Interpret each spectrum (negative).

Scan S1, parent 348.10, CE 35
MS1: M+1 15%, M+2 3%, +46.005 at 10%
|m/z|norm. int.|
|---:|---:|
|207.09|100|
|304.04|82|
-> [M-H]- of C16H19N3O4S; a weak lead is Ampicillin, CC1(C)SC2C(NC(=O)C(N)c3ccccc3)C(=O)N2C1C(=O)O or something close to it. A better scan would help confirm this. Estimated probability 0.56. It comes off at 2148 s.
Possible structures for C16H19N3O4S [M-H]- (probability): Ampicillin, CC1(C)SC2C(NC(=O)C(N)c3ccccc3)C(=O)N2C1C(=O)O 56%; CC1(C)SC2CN(NC(=O)Cc3ccccc3)C(=O)N2C1C(=O)O 6%; Penicillin T, CC1(C)SC2C(NC(=O)Cc3ccc(N)cc3)C(=O)N2C1C(=O)O 6%; cephradine, CC1=C(C(=O)O)N2C(=O)C(NC(=O)C(N)C3=CCC=CC3)C2SC1 4%; not listed 28%

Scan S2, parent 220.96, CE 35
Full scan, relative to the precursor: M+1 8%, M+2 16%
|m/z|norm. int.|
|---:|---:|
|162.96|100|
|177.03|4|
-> Ion formula C8H5Cl2O3-; adduct and structure open. What was isolated is the M+2 isotope of that ion. It comes off at 2152 s.

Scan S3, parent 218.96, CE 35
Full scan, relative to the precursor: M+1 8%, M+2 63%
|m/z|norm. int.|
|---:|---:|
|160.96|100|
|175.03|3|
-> Ion formula C8H5Cl2O3-; adduct and structure open. It comes off at 2152 s.

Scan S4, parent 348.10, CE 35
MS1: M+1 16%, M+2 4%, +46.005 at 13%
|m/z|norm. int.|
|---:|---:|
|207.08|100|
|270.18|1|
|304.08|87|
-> Tentative composition C16H18N3O4S-. A better scan would help confirm this. It comes off at 2155 s.

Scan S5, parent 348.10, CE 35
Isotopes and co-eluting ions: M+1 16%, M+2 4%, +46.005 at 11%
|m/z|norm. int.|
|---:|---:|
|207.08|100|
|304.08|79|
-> [M-H]- of C16H19N3O4S; a weak lead is Ampicillin, CC1(C)SC2C(NC(=O)C(N)c3ccccc3)C(=O)N2C1C(=O)O or something close to it. A better scan would help confirm this. Estimated probability 0.56. It comes off at 2153 s.
Possible structures for C16H19N3O4S [M-H]- (probability): Ampicillin, CC1(C)SC2C(NC(=O)C(N)c3ccccc3)C(=O)N2C1C(=O)O 56%; CC1(C)SC2CN(NC(=O)Cc3ccccc3)C(=O)N2C1C(=O)O 6%; Penicillin T, CC1(C)SC2C(NC(=O)Cc3ccc(N)cc3)C(=O)N2C1C(=O)O 6%; cephradine, CC1=C(C(=O)O)N2C(=O)C(NC(=O)C(N)C3=CCC=CC3)C2SC1 4%; not listed 28%

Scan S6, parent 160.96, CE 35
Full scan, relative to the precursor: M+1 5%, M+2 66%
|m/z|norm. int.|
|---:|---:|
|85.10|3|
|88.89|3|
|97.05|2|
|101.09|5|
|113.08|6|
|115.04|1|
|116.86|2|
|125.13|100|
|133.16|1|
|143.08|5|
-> Tentative composition C6H3Cl2O-. A better scan would help confirm this. It comes off at 2149 s.

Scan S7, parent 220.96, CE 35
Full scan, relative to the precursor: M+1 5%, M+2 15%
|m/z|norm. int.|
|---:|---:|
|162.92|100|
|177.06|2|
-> Ion formula C8H5Cl2O3-; adduct and structure open. What was isolated is the M+2 isotope of that ion. It comes off at 2147 s.

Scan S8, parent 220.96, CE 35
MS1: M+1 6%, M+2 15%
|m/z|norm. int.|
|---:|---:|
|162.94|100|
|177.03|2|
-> Tentative composition C8H5Cl2O3-. What was isolated is the M+2 isotope of that ion. It comes off at 2156 s.

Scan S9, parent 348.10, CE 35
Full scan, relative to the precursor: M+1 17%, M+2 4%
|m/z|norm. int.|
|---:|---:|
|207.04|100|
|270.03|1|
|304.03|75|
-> [M-H]- of C16H19N3O4S; a weak lead is Ampicillin, CC1(C)SC2C(NC(=O)C(N)c3ccccc3)C(=O)N2C1C(=O)O or something close to it. A better scan would help confirm this. Estimated probability 0.56. It comes off at 2150 s.
Possible structures for C16H19N3O4S [M-H]- (probability): Ampicillin, CC1(C)SC2C(NC(=O)C(N)c3ccccc3)C(=O)N2C1C(=O)O 56%; CC1(C)SC2CN(NC(=O)Cc3ccccc3)C(=O)N2C1C(=O)O 6%; Penicillin T, CC1(C)SC2C(NC(=O)Cc3ccc(N)cc3)C(=O)N2C1C(=O)O 6%; cephradine, CC1=C(C(=O)O)N2C(=O)C(NC(=O)C(N)C3=CCC=CC3)C2SC1 4%; not listed 28%

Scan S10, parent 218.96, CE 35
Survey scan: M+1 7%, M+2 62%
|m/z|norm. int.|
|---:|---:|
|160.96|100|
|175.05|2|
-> [M-H]- of C8H6Cl2O3; a weak lead is 2,4-Dichlorophenoxyacetic acid, O=C(O)COc1ccc(Cl)cc1Cl or something close to it. Estimated probability 0.66. It comes off at 2155 s.
Possible structures for C8H6Cl2O3 [M-H]- (probability): 2,4-Dichlorophenoxyacetic acid, O=C(O)COc1ccc(Cl)cc1Cl 33%; 3,4-dichlorophenoxyacetic acid, O=C(O)COc1ccc(Cl)c(Cl)c1 4%; not listed 63%

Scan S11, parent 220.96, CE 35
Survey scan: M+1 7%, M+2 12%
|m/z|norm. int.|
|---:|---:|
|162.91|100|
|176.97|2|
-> Ion formula C8H5Cl2O3-; adduct and structure open. What was isolated is the M+2 isotope of that ion. It comes off at 2154 s.

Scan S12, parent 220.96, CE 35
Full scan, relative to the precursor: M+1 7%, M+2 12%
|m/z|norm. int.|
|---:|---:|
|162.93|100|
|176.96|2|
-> Tentative composition C8H5Cl2O3-. What was isolated is the M+2 isotope of that ion. It comes off at 2150 s.

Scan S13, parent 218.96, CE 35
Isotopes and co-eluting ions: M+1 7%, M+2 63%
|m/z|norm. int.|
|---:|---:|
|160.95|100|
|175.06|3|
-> Tentative composition C8H5Cl2O3-. A better scan would help confirm this. It comes off at 2148 s.

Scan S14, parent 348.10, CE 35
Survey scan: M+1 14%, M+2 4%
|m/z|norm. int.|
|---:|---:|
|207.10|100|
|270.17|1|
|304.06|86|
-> [M-H]- of C16H19N3O4S; a weak lead is Ampicillin, CC1(C)SC2C(NC(=O)C(N)c3ccccc3)C(=O)N2C1C(=O)O or something close to it. A better scan would help confirm this. Estimated probability 0.56. It comes off at 2157 s.
Possible structures for C16H19N3O4S [M-H]- (probability): Ampicillin, CC1(C)SC2C(NC(=O)C(N)c3ccccc3)C(=O)N2C1C(=O)O 56%; CC1(C)SC2CN(NC(=O)Cc3ccccc3)C(=O)N2C1C(=O)O 6%; Penicillin T, CC1(C)SC2C(NC(=O)Cc3ccc(N)cc3)C(=O)N2C1C(=O)O 6%; cephradine, CC1=C(C(=O)O)N2C(=O)C(NC(=O)C(N)C3=CCC=CC3)C2SC1 4%; not listed 28%

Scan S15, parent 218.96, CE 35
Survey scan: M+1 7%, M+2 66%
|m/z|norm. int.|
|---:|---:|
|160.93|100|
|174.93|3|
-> Ion formula C8H5Cl2O3-; adduct and structure open. A better scan would help confirm this. It comes off at 2150 s.

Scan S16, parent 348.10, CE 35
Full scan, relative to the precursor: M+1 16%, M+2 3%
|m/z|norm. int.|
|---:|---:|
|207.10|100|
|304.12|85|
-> [M-H]- of C16H19N3O4S; a weak lead is Ampicillin, CC1(C)SC2C(NC(=O)C(N)c3ccccc3)C(=O)N2C1C(=O)O or something close to it. A better scan would help confirm this. Estimated probability 0.56. It comes off at 2152 s.
Possible structures for C16H19N3O4S [M-H]- (probability): Ampicillin, CC1(C)SC2C(NC(=O)C(N)c3ccccc3)C(=O)N2C1C(=O)O 56%; CC1(C)SC2CN(NC(=O)Cc3ccccc3)C(=O)N2C1C(=O)O 6%; Penicillin T, CC1(C)SC2C(NC(=O)Cc3ccc(N)cc3)C(=O)N2C1C(=O)O 6%; cephradine, CC1=C(C(=O)O)N2C(=O)C(NC(=O)C(N)C3=CCC=CC3)C2SC1 4%; not listed 28%

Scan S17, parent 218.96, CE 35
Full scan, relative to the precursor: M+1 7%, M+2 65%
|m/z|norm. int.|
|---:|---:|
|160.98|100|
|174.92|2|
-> Tentative composition C8H5Cl2O3-. A better scan would help confirm this. It comes off at 2154 s.

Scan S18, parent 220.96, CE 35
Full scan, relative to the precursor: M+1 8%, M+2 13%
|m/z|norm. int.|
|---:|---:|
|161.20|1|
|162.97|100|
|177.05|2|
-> Tentative composition C8H5Cl2O3-. What was isolated is the M+2 isotope of that ion. It comes off at 2149 s.

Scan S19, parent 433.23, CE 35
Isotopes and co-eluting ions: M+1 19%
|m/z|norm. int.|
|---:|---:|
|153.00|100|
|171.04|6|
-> Tentative composition C21H38O7P-. A better scan would help confirm this. It comes off at 2154 s.

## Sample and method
Listed for the study as a whole: Jatropha curcas, blank sample
MS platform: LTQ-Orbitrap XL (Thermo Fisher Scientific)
Run details: dev stage: stage 1 (female flower-buds); isolate: KDRI2022_SE15_JC0001; tissue: fruit; organism: Jatropha curcas
Project: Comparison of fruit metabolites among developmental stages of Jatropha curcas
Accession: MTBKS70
